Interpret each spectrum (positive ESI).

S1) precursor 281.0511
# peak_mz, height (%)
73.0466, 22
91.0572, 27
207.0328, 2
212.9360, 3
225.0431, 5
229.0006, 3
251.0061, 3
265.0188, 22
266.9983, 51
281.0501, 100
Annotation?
Reads as siloxane background ion. Estimated probability 0.95. RT 1211 s.

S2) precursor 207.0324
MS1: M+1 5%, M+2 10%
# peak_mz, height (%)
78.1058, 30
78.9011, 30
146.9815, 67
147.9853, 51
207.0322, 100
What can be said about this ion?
Reads as inorganic or metal-containing ion. Estimated probability 0.65. RT 1214 s.

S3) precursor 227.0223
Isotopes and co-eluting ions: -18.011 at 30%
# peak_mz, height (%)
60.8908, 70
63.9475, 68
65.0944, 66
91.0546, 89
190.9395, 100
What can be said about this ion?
Reads as inorganic or metal-containing ion. Estimated probability 0.65. RT 1215 s.

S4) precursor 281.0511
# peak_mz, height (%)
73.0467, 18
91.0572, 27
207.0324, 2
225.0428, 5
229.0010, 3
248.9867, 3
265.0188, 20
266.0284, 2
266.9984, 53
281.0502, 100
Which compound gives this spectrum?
Reads as siloxane background ion. Estimated probability 0.95. RT 1217 s.

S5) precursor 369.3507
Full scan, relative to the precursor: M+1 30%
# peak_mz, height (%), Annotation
57.0700, 34, C4H9+
71.0854, 29, C5H11+
81.0696, 34, C6H9+
83.0854, 35, C6H11+
95.0854, 35, C7H11+
109.1010, 52, C8H13+
135.1168, 33, C10H15+
147.1166, 76, C11H15+
161.1321, 61, C12H17+
369.3510, 100, precursor
What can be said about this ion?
Tentatively 5-beta-cholestan-3-beta,6-beta-diol, CC(C)CCCC(C)C1CCC2C3CC(O)C4CC(O)CCC4(C)C3CCC12C or a related isomer (C27H48O2, [M+H-2H2O]+). Likely class: Steroids and steroid derivatives. Estimated probability 0.68. RT 1223 s.

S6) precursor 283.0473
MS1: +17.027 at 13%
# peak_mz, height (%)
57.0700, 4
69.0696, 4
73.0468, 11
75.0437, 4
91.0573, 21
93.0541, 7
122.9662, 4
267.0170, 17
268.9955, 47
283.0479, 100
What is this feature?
Low-mass fragments fit 93.0541 C3H9O3+, 75.0437 C3H7O2+, 69.0696 C5H9+, 57.0700 C4H9+. No formula scored well. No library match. RT 1223 s.

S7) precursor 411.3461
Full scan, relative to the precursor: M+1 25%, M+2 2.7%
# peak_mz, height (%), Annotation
57.0701, 87, C4H9+
71.0855, 100, C5H11+
81.0698, 50, C6H9+
85.1009, 52, C6H13+
95.0853, 68, C7H11+
109.1012, 30, C8H13+
155.1428, 41, C10H19O+
411.3465, 50, precursor
Which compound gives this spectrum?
Ion formula probably C25H47O4+. RT 1228 s.

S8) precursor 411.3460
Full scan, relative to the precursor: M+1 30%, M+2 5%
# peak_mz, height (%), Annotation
57.0700, 75, C4H9+
71.0854, 100, C5H11+
81.0698, 41, C6H9+
83.0857, 21, C6H11+
85.1009, 63, C6H13+
95.0854, 61, C7H11+
109.1012, 26, C8H13+
155.1426, 50, C10H19O+
354.7776, 18, 
411.3447, 72, precursor
Annotation?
Ion formula probably C25H47O4+. RT 1235 s.

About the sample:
Source: Homo sapiens
Mass spectrometer: Thermo Q Exactive Orbitrap
Treatment: 13C3 serine tracer
Material: lung cancer cells
Strain: A549
Time: 24 hours
Genotype: wild type
Method: reversed phase C18, positive mode
Title: Compare lipid homeostasis in two distinct non-small cell lung cancer cell lines
Accession: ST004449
